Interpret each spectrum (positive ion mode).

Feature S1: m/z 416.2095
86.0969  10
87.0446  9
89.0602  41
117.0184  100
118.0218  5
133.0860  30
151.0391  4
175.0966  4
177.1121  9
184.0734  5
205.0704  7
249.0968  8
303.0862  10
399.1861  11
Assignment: Likely formula C16H30O11 ([M+NH4]+, ion C16H34NO11+). Confidence 0.85. It comes off at 1.7 min.
Fragment ions: 399.1861 = C16H31O11+ (NH3 lost); 205.0704 = C8H13O6+; 175.0966 = C8H15O4+; 151.0391 = C8H7O3+; 117.0184 = C4H5O4+; 89.0602 = C4H9O2+; 87.0446 = C4H7O2+
Possible structures for C16H30O11 [M+NH4]+ (probability): O=C(O)C(=O)OCCOCCOCCOCCOCCOCCOCCO (in silico), p=0.19; something else, p=0.81

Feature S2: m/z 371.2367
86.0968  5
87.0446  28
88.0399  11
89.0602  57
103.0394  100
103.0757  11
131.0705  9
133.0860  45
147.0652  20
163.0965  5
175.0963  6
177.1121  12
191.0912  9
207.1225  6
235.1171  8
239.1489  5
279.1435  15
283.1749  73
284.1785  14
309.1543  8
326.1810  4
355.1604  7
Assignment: Likely formula C15H31NO8 ([M+NH4]+, ion C15H35N2O8+). Confidence 0.83. It comes off at 1.7 min.
Fragment ions: 326.1810 = C13H28NO8+ (C2H7N lost); 283.1749 = C12H27O7+ (C3H8N2O lost); 279.1435 = C12H23O7+ (C3H12N2O lost); 239.1489 = C10H23O6+; 207.1225 = C9H19O5+; 191.0912 = C8H15O5+; 175.0963 = C8H15O4+; 163.0965 = C7H15O4+; 147.0652 = C6H11O4+; 131.0705 = C6H11O3+; 103.0757 = C5H11O2+; 103.0394 = C4H7O3+; 89.0602 = C4H9O2+; 88.0399 = C3H6NO2+; 87.0446 = C4H7O2+; 86.0968 = C5H12N+
Possible structures for C15H31NO8 [M+NH4]+ (probability): CC(N)C(=O)OCCOCCOCCOCCOCCOCCO (in silico), p=0.07; CCNC(=O)OCCOCCOCCOCCOCCOCCO (in silico), p=0.06; something else, p=0.87

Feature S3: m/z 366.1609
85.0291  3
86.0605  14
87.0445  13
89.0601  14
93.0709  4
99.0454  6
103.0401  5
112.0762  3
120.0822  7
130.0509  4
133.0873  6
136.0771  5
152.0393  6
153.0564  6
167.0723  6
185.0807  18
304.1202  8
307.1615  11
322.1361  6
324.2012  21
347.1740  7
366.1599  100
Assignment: By mass alone: 112.0762 C6H10NO+, 93.0709 C7H9+, 89.0601 C4H9O2+, 87.0445 C4H7O2+, 86.0605 C4H8NO+, 85.0291 C4H5O2+. Commonly read as 89.0601 (polyethylene glycol unit), though other structures fit. It comes off at 1.9 min.

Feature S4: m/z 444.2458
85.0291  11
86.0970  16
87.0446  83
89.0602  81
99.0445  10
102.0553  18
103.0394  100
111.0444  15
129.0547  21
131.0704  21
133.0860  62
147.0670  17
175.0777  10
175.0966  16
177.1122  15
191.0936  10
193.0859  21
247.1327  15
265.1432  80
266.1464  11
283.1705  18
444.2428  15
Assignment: By mass alone: 111.0444 C6H7O2+, 103.0394 C4H7O3+, 102.0553 C4H8NO2+, 99.0445 C5H7O2+, 89.0602 C4H9O2+, 87.0446 C4H7O2+, 86.0970 C5H12N+, 85.0291 C4H5O2+. Commonly read as 89.0602 (polyethylene glycol unit), 86.0970 (leucine or isoleucine immonium), though other structures fit. It comes off at 2.1 min.

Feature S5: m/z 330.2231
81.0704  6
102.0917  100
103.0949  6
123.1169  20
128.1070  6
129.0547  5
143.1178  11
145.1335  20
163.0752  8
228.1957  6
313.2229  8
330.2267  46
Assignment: By mass alone: 123.1169 C9H15+, 102.0917 C5H12NO+, 81.0704 C6H9+. It comes off at 2.3 min.

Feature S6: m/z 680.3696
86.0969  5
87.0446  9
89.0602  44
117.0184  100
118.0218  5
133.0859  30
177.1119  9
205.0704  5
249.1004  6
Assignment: By mass alone: 89.0602 C4H9O2+, 87.0446 C4H7O2+. Commonly read as 89.0602 (polyethylene glycol unit), though other structures fit. It comes off at 2.4 min.

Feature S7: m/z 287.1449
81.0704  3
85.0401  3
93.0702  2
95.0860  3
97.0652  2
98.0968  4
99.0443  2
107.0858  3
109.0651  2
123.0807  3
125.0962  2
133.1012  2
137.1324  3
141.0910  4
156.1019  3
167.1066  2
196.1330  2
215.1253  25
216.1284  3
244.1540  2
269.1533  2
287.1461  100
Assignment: Likely formula C12H24O6 ([M+Na]+, ion C12H24NaO6+). Confidence 0.73. It comes off at 2.5 min.
Fragment ions: 287.1461 = C12H24NaO6+ precursor; 215.1253 = C9H20NaO4+ (C3H4O2 lost); 167.1066 = C10H15O2+; 141.0910 = C8H13O2+; 137.1324 = C10H17+; 125.0962 = C8H13O+; 123.0807 = C8H11O+; 109.0651 = C7H9O+; 107.0858 = C8H11+; 99.0443 = C5H7O2+; 97.0652 = C6H9O+; 95.0860 = C7H11+; 93.0702 = C7H9+; 81.0704 = C6H9+

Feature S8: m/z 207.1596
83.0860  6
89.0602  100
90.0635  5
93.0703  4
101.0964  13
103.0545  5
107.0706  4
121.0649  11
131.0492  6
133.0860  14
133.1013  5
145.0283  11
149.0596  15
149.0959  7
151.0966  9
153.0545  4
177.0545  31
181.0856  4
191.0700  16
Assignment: [M+H]+ of C10H22O4; a weak lead is Triethylene glycol monobutyl ether, CCCCOCCOCCOCCO or something close to it. Likely class: Organooxygen compounds. Confidence 0.69. It comes off at 2.8 min.
Fragment ions: 151.0966 = C6H15O4+ (C4H8 lost); 107.0706 = C4H11O3+; 101.0964 = C6H13O+; 93.0703 = C7H9+; 89.0602 = C4H9O2+; 83.0860 = C6H11+
Possible structures for C10H22O4 [M+H]+ (probability): Triethylene glycol monobutyl ether, CCCCOCCOCCOCCO, p=0.25; something else, p=0.75

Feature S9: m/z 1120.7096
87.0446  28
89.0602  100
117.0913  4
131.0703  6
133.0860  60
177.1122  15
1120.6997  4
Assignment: By mass alone: 89.0602 C4H9O2+, 87.0446 C4H7O2+. Commonly read as 89.0602 (polyethylene glycol unit), though other structures fit. It comes off at 3.0 min.

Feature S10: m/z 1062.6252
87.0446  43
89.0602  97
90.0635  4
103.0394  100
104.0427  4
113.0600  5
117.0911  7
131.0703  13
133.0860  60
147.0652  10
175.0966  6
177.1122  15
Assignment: By mass alone: 113.0600 C6H9O2+, 103.0394 C4H7O3+, 89.0602 C4H9O2+, 87.0446 C4H7O2+. Commonly read as 89.0602 (polyethylene glycol unit), though other structures fit. It comes off at 3.0 min.

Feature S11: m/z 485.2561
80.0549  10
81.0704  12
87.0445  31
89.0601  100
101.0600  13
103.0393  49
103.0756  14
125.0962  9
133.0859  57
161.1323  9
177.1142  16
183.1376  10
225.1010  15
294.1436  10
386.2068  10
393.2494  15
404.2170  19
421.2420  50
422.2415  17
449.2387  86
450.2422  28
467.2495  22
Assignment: Mass differences fit CH2O2 + H2O to 421.2420. By mass alone: 161.1323 C12H17+, 103.0756 C5H11O2+, 103.0393 C4H7O3+, 101.0600 C5H9O2+, 89.0601 C4H9O2+, 87.0445 C4H7O2+, 81.0704 C6H9+. Commonly read as 89.0601 (polyethylene glycol unit), though other structures fit. It comes off at 3.5 min.

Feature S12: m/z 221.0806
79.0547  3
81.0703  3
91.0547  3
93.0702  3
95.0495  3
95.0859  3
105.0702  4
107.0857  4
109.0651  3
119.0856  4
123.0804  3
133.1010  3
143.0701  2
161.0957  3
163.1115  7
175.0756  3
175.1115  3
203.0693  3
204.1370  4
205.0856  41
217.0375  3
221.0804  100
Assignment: Composition C12H13O4+; not identified further. It comes off at 3.6 min.

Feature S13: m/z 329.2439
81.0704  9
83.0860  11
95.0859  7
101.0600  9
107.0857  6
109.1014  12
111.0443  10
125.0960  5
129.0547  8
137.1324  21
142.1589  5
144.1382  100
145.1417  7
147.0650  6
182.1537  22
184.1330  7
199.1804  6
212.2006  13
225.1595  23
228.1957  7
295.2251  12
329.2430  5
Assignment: By mass alone: 142.1589 C9H20N+, 137.1324 C10H17+, 111.0443 C6H7O2+, 109.1014 C8H13+, 107.0857 C8H11+, 101.0600 C5H9O2+, 95.0859 C7H11+, 83.0860 C6H11+, 81.0704 C6H9+. Tentative formulas, best first: C17H33N2O4+, score 0.37. It comes off at 3.6 min.

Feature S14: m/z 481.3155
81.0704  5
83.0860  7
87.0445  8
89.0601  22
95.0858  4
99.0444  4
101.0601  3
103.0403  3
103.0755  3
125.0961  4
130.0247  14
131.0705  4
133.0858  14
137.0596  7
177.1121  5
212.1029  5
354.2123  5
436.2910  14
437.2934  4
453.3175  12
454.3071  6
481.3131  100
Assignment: Mass differences fit HCN to 454.3071. By mass alone: 131.0705 C6H11O3+, 103.0755 C5H11O2+, 101.0601 C5H9O2+, 99.0444 C5H7O2+, 95.0858 C7H11+, 89.0601 C4H9O2+, 87.0445 C4H7O2+, 83.0860 C6H11+, 81.0704 C6H9+. Commonly read as 89.0601 (polyethylene glycol unit), though other structures fit. It comes off at 3.7 min.

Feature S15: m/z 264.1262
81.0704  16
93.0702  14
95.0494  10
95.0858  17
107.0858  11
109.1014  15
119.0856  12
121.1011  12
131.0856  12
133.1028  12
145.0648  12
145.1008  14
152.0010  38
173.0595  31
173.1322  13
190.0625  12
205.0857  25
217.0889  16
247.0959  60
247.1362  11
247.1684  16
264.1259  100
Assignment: By mass alone: 173.1322 C13H17+, 145.1008 C11H13+, 131.0856 C10H11+, 121.1011 C9H13+, 119.0856 C9H11+, 109.1014 C8H13+, 107.0858 C8H11+, 95.0858 C7H11+, 93.0702 C7H9+, 81.0704 C6H9+. It comes off at 3.7 min.

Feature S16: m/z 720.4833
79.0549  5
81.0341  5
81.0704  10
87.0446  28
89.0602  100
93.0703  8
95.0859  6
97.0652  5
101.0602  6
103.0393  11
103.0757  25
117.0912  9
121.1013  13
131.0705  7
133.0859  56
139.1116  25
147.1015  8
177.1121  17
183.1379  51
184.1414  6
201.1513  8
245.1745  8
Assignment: By mass alone: 131.0705 C6H11O3+, 121.1013 C9H13+, 117.0912 C6H13O2+, 103.0757 C5H11O2+, 103.0393 C4H7O3+, 101.0602 C5H9O2+, 97.0652 C6H9O+, 95.0859 C7H11+, 93.0703 C7H9+, 89.0602 C4H9O2+, 87.0446 C4H7O2+, 81.0704 C6H9+, 81.0341 C5H5O+, 79.0549 C6H7+. Commonly read as 89.0602 (polyethylene glycol unit), though other structures fit. Tentative formulas, best first: C37H71NO10P+, score 0.13. It comes off at 3.7 min.

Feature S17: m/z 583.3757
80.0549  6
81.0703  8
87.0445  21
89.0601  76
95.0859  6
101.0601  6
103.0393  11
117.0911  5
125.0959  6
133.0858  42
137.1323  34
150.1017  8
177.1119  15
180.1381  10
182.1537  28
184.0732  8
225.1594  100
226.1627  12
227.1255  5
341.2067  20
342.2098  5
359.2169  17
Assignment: By mass alone: 137.1323 C10H17+, 103.0393 C4H7O3+, 101.0601 C5H9O2+, 95.0859 C7H11+, 89.0601 C4H9O2+, 87.0445 C4H7O2+, 81.0703 C6H9+. Commonly read as 89.0601 (polyethylene glycol unit), though other structures fit. It comes off at 3.9 min.

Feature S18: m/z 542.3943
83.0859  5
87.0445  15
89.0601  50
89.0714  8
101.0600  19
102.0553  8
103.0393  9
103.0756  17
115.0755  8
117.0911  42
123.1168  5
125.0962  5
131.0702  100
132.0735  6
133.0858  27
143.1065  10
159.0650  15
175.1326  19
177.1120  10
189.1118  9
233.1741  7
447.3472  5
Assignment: By mass alone: 123.1168 C9H15+, 103.0756 C5H11O2+, 103.0393 C4H7O3+, 102.0553 C4H8NO2+, 101.0600 C5H9O2+, 89.0714 C3H9N2O+, 89.0601 C4H9O2+, 87.0445 C4H7O2+, 83.0859 C6H11+. Commonly read as 89.0601 (polyethylene glycol unit), though other structures fit. It comes off at 4.0 min.

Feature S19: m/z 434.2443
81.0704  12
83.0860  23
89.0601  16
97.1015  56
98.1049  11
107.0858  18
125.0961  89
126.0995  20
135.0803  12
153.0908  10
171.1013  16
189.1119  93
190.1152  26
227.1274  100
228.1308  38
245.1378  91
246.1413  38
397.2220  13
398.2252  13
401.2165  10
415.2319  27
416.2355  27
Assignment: Tentative composition C21H37O9+. It comes off at 4.0 min.

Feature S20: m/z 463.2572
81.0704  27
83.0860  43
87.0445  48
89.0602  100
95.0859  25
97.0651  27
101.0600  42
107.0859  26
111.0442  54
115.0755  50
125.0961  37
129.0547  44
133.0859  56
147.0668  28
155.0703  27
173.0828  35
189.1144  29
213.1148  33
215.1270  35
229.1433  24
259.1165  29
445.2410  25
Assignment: By mass alone: 111.0442 C6H7O2+, 107.0859 C8H11+, 101.0600 C5H9O2+, 97.0651 C6H9O+, 95.0859 C7H11+, 89.0602 C4H9O2+, 87.0445 C4H7O2+, 83.0860 C6H11+, 81.0704 C6H9+. Commonly read as 89.0602 (polyethylene glycol unit), though other structures fit. It comes off at 4.0 min.

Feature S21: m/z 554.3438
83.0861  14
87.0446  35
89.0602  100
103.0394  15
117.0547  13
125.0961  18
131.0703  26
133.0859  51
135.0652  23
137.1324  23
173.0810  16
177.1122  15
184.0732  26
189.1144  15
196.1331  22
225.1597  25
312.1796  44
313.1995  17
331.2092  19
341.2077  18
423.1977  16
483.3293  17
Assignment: By mass alone: 137.1324 C10H17+, 117.0547 C5H9O3+, 103.0394 C4H7O3+, 89.0602 C4H9O2+, 87.0446 C4H7O2+, 83.0861 C6H11+. Commonly read as 89.0602 (polyethylene glycol unit), though other structures fit. It comes off at 4.1 min.

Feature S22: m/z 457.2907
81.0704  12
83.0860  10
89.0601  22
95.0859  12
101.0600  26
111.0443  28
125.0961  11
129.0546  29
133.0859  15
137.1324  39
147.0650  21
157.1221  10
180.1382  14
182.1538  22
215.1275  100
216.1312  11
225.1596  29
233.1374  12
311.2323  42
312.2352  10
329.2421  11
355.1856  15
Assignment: Mass differences fit C6H10O4 to 311.2323. Tentative formulas, best first: C23H41N2O7+, score 0.69. The first would be C23H40N2O7 as [M+H]+. If C23H41N2O7+: fragment formulas: 355.1856 C17H27N2O6+, 329.2421 C17H33N2O4+, 311.2323 C17H31N2O3+, 233.1374 C11H21O5+, 225.1596 C12H21N2O2+, 215.1275 C11H19O4+, 182.1538 C11H20NO+, 180.1382 C11H18NO+, 157.1221 C9H17O2+, 147.0650 C6H11O4+, 137.1324 C10H17+, 129.0546 C6H9O3+, 125.0961 C8H13O+, 111.0443 C6H7O2+, 101.0600 C5H9O2+, 95.0859 C7H11+, 89.0601 C4H9O2+, 83.0860 C6H11+, 81.0704 C6H9+. It comes off at 4.2 min.

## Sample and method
Listed for the study as a whole: Homo sapiens, environmental samples
Mass spectrometer: Orbitrap (Q-Exactive)
Preparation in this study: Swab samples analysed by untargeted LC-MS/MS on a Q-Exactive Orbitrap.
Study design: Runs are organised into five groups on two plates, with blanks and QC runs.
Material: swab
